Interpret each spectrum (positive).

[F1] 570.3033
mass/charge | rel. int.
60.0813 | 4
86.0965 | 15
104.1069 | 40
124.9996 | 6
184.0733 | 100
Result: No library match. Candidate ion formulas, none certain: C30H45NNaO8+ (score 0.51, explains 88%). The first would be C30H45NO8 as [M+Na]+. If C30H45NNaO8+: fragment formulas: 184.0733 C10H11NNaO+, 104.1069 C5H14NO+, 86.0965 C5H12N+, 60.0813 C3H10N+. RT 3.7 min.

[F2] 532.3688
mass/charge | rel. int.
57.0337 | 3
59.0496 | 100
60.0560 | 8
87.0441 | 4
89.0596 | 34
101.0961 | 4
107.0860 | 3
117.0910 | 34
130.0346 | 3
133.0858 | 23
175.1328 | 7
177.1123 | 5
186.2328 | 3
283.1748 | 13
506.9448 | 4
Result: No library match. No formula scored well. Low-mass fragments fit 133.0858 C6H13O3+, 117.0910 C6H13O2+, 89.0596 C4H9O2+, 59.0496 C3H7O+. RT 3.6 min.

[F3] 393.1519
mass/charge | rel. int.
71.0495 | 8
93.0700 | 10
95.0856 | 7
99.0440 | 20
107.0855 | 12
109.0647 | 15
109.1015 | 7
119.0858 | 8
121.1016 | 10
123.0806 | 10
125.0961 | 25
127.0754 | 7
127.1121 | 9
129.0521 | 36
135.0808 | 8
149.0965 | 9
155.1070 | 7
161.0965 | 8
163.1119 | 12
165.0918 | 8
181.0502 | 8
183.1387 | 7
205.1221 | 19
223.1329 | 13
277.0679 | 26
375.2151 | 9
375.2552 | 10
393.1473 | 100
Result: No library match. Candidate ion formulas, none certain: C18H26NaO8+ (score 0.25, explains 79%). Low-mass fragments fit 163.1119 C11H15O+, 155.1070 C9H15O2+, 135.0808 C9H11O+, 127.1121 C8H15O+, 127.0754 C7H11O2+, 125.0961 C8H13O+, 123.0806 C8H11O+, 121.1016 C9H13+, 119.0858 C9H11+, 109.1015 C8H13+, 109.0647 C7H9O+, 107.0855 C8H11+, 99.0440 C5H7O2+, 95.0856 C7H11+, 93.0700 C7H9+, 71.0495 C4H7O+. RT 3.7 min.

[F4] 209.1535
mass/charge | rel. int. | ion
71.0494 | 46 | C4H7O+
81.0700 | 26 | C6H9+
85.0648 | 23 | C5H9O+
93.0699 | 39 | C7H9+
95.0855 | 29 | C7H11+
99.0441 | 50 | C5H7O2+
105.0698 | 31 | C8H9+
107.0855 | 46 | C8H11+
109.0648 | 56 | C7H9O+
109.1011 | 24 | C8H13+
119.0853 | 24 | C9H11+
121.0647 | 29 | C8H9O+
121.1011 | 40 | C9H13+
123.0804 | 53 | C8H11O+
125.0596 | 33 | C7H9O2+
131.0855 | 24 | C10H11+
133.1011 | 61 | C10H13+
145.1011 | 55 | C11H13+
149.0598 | 35 | 
149.0960 | 40 | C10H13O+
149.1325 | 23 | C11H17+
151.1117 | 100 | C10H15O+
153.0910 | 24 | C9H13O2+
163.1117 | 50 | C11H15O+
173.1323 | 31 | C13H17+
191.1065 | 60 | 
191.1428 | 46 | C13H19O+
209.1533 | 67 | precursor
Result: C13H21O2+; most likely C13H20O2 as [M+H]+. No structure assigned. Confidence 0.77. RT 3.5 min.
Chance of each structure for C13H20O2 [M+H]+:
- CC(=O)C=CC12OC1(C)CCCC2(C)C: 12%
- not listed: 88%

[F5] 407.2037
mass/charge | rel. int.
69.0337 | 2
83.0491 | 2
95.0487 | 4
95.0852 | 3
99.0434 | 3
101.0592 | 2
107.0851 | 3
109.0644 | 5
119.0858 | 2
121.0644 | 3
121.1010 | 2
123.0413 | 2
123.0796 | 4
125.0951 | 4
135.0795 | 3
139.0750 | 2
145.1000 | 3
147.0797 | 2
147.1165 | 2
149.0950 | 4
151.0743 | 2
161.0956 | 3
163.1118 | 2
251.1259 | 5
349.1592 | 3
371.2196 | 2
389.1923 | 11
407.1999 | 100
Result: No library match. No formula scored well. Neutral losses: H2O to 389.1923. Low-mass fragments fit 163.1118 C11H15O+, 161.0956 C11H13O+, 147.1165 C11H15+, 121.1010 C9H13+, 121.0644 C8H9O+, 119.0858 C9H11+, 109.0644 C7H9O+, 107.0851 C8H11+, 101.0592 C5H9O2+, 95.0852 C7H11+, 95.0487 C6H7O+, 83.0491 C5H7O+, 69.0337 C4H5O+. RT 3.7 min.

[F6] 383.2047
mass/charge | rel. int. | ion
60.0560 | 3 | 
71.0493 | 2 | C4H7O+
80.0233 | 2 | 
81.0701 | 3 | C6H9+
83.0491 | 2 | C5H7O+
93.0698 | 2 | C7H9+
95.0490 | 3 | C6H7O+
95.0853 | 3 | C7H11+
97.0645 | 3 | C6H9O+
99.0440 | 10 | C5H7O2+
101.0594 | 2 | C5H9O2+
107.0850 | 3 | C8H11+
109.0644 | 3 | C7H9O+
119.0854 | 2 | C9H11+
123.0416 | 17 | C5H8NaO2+
123.0803 | 2 | C8H11O+
125.0595 | 2 | C7H9O2+
125.0965 | 3 | C8H13O+
139.0747 | 2 | C8H11O2+
141.0907 | 2 | C8H13O2+
167.0690 | 2 | 
175.1107 | 2 | C12H15O+
207.0996 | 2 | C10H16NaO3+
223.1298 | 2 | C11H20NaO3+
267.1200 | 8 | C12H20NaO5+
325.1629 | 3 | C15H26NaO6+
365.1939 | 13 | C18H30NaO6+
383.2027 | 100 | precursor
Result: C18H32NaO7+; most likely C18H32O7 as [M+Na]+. No structure assigned. Confidence 0.77. RT 3.6 min.

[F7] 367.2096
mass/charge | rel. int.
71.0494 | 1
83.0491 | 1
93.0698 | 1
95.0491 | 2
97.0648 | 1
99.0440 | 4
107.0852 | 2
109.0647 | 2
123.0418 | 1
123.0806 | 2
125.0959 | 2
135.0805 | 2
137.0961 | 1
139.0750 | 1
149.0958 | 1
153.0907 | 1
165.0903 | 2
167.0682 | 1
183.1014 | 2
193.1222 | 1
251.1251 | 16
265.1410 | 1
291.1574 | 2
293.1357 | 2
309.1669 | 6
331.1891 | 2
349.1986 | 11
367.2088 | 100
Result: Probably not a sample metabolite as such: magnesium adduct ion, MgC16H36O5Cl+. Confidence 0.67. RT 3.6 min.

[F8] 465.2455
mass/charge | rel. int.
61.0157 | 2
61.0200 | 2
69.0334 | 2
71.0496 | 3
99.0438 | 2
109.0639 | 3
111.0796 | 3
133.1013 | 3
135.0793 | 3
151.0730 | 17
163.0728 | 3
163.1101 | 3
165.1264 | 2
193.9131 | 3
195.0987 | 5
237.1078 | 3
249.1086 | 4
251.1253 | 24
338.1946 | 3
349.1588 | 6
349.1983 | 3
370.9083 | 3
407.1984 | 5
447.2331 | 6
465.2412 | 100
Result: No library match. No formula scored well. Low-mass fragments fit 133.1013 C10H13+, 99.0438 C5H7O2+, 69.0334 C4H5O+. RT 3.7 min.

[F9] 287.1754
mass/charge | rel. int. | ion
130.0650 | 13 | C9H8N+ indolylmethyl (quinolinium)
144.0806 | 15 | C10H10N+
146.0598 | 10 | C9H8NO+
158.1175 | 4 | 
168.0806 | 48 | C12H10N+
182.0963 | 6 | C13H12N+
188.0704 | 19 | C11H10NO2+
210.0937 | 4 | 
210.1275 | 32 | C15H16N+
214.1588 | 20 | C15H20N+
224.1432 | 33 | C16H18N+
252.1382 | 4 | C17H18NO+
270.1486 | 100 | C17H20NO2+
287.1738 | 11 | precursor
Result: Likely CCCCCC1NC(C(=O)O)Cc2c1[nH]c1ccccc21 (C17H22N2O2, [M+H]+). Likely class: Harmala alkaloids. Confidence 0.71. RT 3.7 min.
Chance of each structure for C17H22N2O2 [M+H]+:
- CCCCCC1NC(C(=O)O)Cc2c1[nH]c1ccccc21: 71%
- not listed: 29%

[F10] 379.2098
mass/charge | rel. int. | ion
69.0338 | 4 | C4H5O+
71.0495 | 5 | C4H7O+
93.0698 | 6 | C7H9+
95.0855 | 5 | C7H11+
97.0647 | 5 | C6H9O+
99.0441 | 6 | C5H7O2+
99.0806 | 4 | C6H11O+
105.0698 | 5 | C8H9+
107.0854 | 5 | C8H11+
121.1011 | 5 | C9H13+
123.0803 | 5 | C8H11O+
125.0595 | 8 | C7H9O2+
125.0960 | 7 | C8H13O+
127.1118 | 6 | C8H15O+
133.1013 | 5 | C10H13+
135.0801 | 4 | C9H11O+
149.0960 | 6 | C10H13O+
153.0912 | 4 | C9H13O2+
163.1116 | 5 | C11H15O+
167.1069 | 4 | C10H15O2+
183.1377 | 10 | C11H19O2+
191.1065 | 4 | C12H15O2+
209.1171 | 37 | C12H17O3+
263.1252 | 25 | 
277.1078 | 6 | C15H17O5+
319.1172 | 23 | 
321.1668 | 10 | 
379.2097 | 100 | precursor
Result: Tentative composition C21H31O6+. This scan alone may not settle the call. Confidence 0.75. RT 3.7 min.

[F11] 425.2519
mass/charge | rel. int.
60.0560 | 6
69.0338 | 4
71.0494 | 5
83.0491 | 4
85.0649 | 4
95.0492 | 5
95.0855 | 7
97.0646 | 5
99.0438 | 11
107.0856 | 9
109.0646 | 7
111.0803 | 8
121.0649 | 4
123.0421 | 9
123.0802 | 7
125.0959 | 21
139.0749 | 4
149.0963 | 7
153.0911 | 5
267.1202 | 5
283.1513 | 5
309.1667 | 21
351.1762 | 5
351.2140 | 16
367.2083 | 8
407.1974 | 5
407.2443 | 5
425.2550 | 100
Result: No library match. Candidate ion formulas, none certain: C21H38NaO7+ (score 0.14, explains 88%). Low-mass fragments fit 153.0911 C9H13O2+, 149.0963 C10H13O+, 125.0959 C8H13O+, 123.0802 C8H11O+, 121.0649 C8H9O+, 111.0803 C7H11O+, 109.0646 C7H9O+, 107.0856 C8H11+, 99.0438 C5H7O2+, 97.0646 C6H9O+, 95.0855 C7H11+, 95.0492 C6H7O+, 85.0649 C5H9O+, 83.0491 C5H7O+, 71.0494 C4H7O+, 69.0338 C4H5O+. RT 3.7 min.

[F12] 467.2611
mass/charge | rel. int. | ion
60.0562 | 2 | 
95.0493 | 2 | C6H7O+
99.0439 | 2 | C5H7O2+
107.0856 | 2 | C8H11+
123.0417 | 2 | C5H8NaO2+
125.0962 | 3 | C8H13O+
165.0894 | 3 | C8H14NaO2+
167.0680 | 2 | C7H12NaO3+
207.0997 | 3 | C10H16NaO3+
211.0939 | 2 | C9H16NaO4+
225.1097 | 2 | C10H18NaO4+
251.0899 | 4 | 
251.1255 | 19 | C12H20NaO4+
265.1419 | 4 | 
291.1572 | 4 | C15H24NaO4+
293.1357 | 3 | C14H22NaO5+
295.1511 | 2 | C14H24NaO5+
307.1553 | 2 | 
309.1674 | 13 | C15H26NaO5+
325.1624 | 3 | C15H26NaO6+
335.1834 | 3 | C17H28NaO5+
351.1379 | 2 | 
351.1763 | 12 | 
365.1924 | 2 | C18H30NaO6+
367.2108 | 2 | C20H31O6+
409.2178 | 7 | 
449.2505 | 8 | C23H38NaO7+
467.2622 | 100 | precursor
Result: C23H40NaO8+; most likely C23H40O8 as [M+Na]+. No structure assigned. This scan alone may not settle the call. Confidence 0.82. RT 3.7 min.

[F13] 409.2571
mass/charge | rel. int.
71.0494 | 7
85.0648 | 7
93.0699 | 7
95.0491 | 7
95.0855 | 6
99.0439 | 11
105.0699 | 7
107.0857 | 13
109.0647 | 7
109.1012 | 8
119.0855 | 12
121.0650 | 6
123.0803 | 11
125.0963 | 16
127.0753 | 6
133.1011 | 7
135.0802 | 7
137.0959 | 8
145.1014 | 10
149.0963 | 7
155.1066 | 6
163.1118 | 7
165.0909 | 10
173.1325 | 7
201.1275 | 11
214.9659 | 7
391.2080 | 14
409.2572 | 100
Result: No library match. No formula scored well. Low-mass fragments fit 173.1325 C13H17+, 165.0909 C10H13O2+, 163.1118 C11H15O+, 155.1066 C9H15O2+, 149.0963 C10H13O+, 145.1014 C11H13+, 137.0959 C9H13O+, 135.0802 C9H11O+, 133.1011 C10H13+, 127.0753 C7H11O2+, 125.0963 C8H13O+, 123.0803 C8H11O+, 121.0650 C8H9O+, 119.0855 C9H11+, 109.1012 C8H13+, 109.0647 C7H9O+, 107.0857 C8H11+, 105.0699 C8H9+, 99.0439 C5H7O2+, 95.0855 C7H11+, 95.0491 C6H7O+, 93.0699 C7H9+, 85.0648 C5H9O+, 71.0494 C4H7O+. RT 3.8 min.

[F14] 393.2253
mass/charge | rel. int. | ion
69.0338 | 5 | C4H5O+
71.0495 | 5 | C4H7O+
81.0700 | 6 | C6H9+
85.0649 | 5 | C5H9O+
93.0698 | 6 | C7H9+
95.0491 | 5 | C6H7O+
99.0439 | 16 | C5H7O2+
107.0853 | 8 | C8H11+
109.0646 | 9 | C7H9O+
111.0802 | 5 | C7H11O+
119.0853 | 5 | C9H11+
121.1011 | 6 | C9H13+
123.0805 | 7 | C8H11O+
125.0959 | 15 | C8H13O+
127.1116 | 6 | C8H15O+
129.0521 | 40 | 
135.0805 | 5 | C9H11O+
137.0963 | 5 | C9H13O+
149.0959 | 6 | C10H13O+
153.0906 | 5 | C9H13O2+
163.1111 | 8 | C11H15O+
181.0489 | 7 | C9H9O4+
205.1222 | 14 | C13H17O2+
223.1328 | 10 | C13H19O3+
277.0680 | 37 | 
335.1815 | 6 | 
375.2156 | 10 | C22H31O5+
393.2249 | 100 | precursor
Result: C22H33O6+; most likely C22H32O6 as [M+H]+. No structure assigned. Confidence 0.71. RT 3.7 min.

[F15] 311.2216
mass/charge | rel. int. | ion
69.0338 | 21 | C4H5O+
71.0493 | 51 | C4H7O+
81.0700 | 26 | C6H9+
93.0696 | 37 | C7H9+
95.0855 | 23 | C7H11+
99.0438 | 43 | C5H7O2+
107.0854 | 41 | C8H11+
109.0647 | 24 | C7H9O+
109.1013 | 31 | C8H13+
111.0801 | 25 | C7H11O+
123.0801 | 54 | C8H11O+
125.0959 | 46 | C8H13O+
127.0753 | 27 | C7H11O2+
127.1115 | 68 | C8H15O+
133.1009 | 21 | C10H13+
137.0596 | 69 | C8H9O2+
137.0959 | 48 | C9H13O+
149.0963 | 27 | C10H13O+
155.1062 | 49 | C9H15O2+
171.1169 | 23 | C13H15+
187.0754 | 25 | 
189.1275 | 28 | 
207.1015 | 23 | 
219.0804 | 37 | 
225.1117 | 72 | C12H17O4+
247.0743 | 20 | 
251.1062 | 100 | 
279.1014 | 65 | 
Result: Tentative composition C18H31O4+. Confidence 0.62. RT 3.6 min.

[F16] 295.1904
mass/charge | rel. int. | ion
69.0338 | 26 | C4H5O+
71.0493 | 26 | C4H7O+
81.0336 | 41 | C5H5O+
81.0699 | 21 | C6H9+
93.0699 | 23 | C7H9+
95.0855 | 36 | C7H11+
99.0440 | 32 | C5H7O2+
107.0855 | 32 | C8H11+
109.1010 | 24 | C8H13+
121.1011 | 23 | C9H13+
123.0805 | 21 | C8H11O+
125.0598 | 32 | C7H9O2+
125.0960 | 45 | C8H13O+
127.0751 | 23 | C7H11O2+
127.1117 | 32 | C8H15O+
133.0649 | 21 | C9H9O+
135.0804 | 24 | C9H11O+
145.1011 | 20 | C11H13+
149.0963 | 24 | C10H13O+
151.0389 | 100 | C8H7O3+
151.1116 | 25 | C10H15O+
153.0910 | 33 | C9H13O2+
163.0751 | 39 | C10H11O2+
167.1065 | 28 | C10H15O2+
209.1168 | 48 | C12H17O3+
237.0909 | 49 | 
277.1793 | 36 | C17H25O3+
295.1888 | 63 | precursor
Result: C17H27O4+; most likely C17H26O4 as [M+H]+. No structure assigned. Confidence 0.79. RT 3.7 min.

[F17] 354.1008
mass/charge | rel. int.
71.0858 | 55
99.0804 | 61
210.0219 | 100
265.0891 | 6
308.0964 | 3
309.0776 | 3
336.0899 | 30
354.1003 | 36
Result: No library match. Candidate ion formulas, none certain: C16H20NO6S+ (score 0.83, explains 85%). The first would be C16H19NO6S as [M+H]+. If C16H20NO6S+: assigned ions: 336.0899 C16H18NO5S+, 265.0891 C14H17O3S+, 210.0219 C9H8NO3S+, 99.0804 C6H11O+, 71.0858 C5H11+. Neutral losses: H2O to 336.0899. RT 3.8 min.

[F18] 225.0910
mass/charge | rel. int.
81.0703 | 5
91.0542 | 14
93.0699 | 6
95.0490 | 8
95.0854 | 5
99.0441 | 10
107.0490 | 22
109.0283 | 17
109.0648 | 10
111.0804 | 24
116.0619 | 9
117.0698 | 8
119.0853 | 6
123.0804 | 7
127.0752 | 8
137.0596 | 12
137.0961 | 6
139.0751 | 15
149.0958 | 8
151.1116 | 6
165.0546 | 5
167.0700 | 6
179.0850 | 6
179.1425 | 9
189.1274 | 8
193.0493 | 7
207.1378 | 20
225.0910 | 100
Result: C15H13O2+; most likely C15H12O2 as [M+H]+. No structure assigned. RT 3.6 min.

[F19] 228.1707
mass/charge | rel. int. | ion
57.0339 | 5 | C3H5O+
60.0560 | 14 | 
85.0648 | 11 | C5H9O+
95.0855 | 13 | C7H11+
98.0348 | 7 | C3H4N3O+
112.1120 | 21 | C7H14N+
113.0960 | 6 | C7H13O+
130.1225 | 64 | C7H16NO+
154.1337 | 3 | 
158.1539 | 100 | C9H20NO+
182.1286 | 45 | C9H16N3O+
200.1389 | 4 | 
200.1755 | 25 | C10H22N3O+
228.1706 | 39 | precursor
Result: Tentative composition C11H22N3O2+. This ion alone may not settle the call. Confidence 0.88. RT 3.7 min.

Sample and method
Source given for the study: environmental samples
MS platform: Q Exactive
Method: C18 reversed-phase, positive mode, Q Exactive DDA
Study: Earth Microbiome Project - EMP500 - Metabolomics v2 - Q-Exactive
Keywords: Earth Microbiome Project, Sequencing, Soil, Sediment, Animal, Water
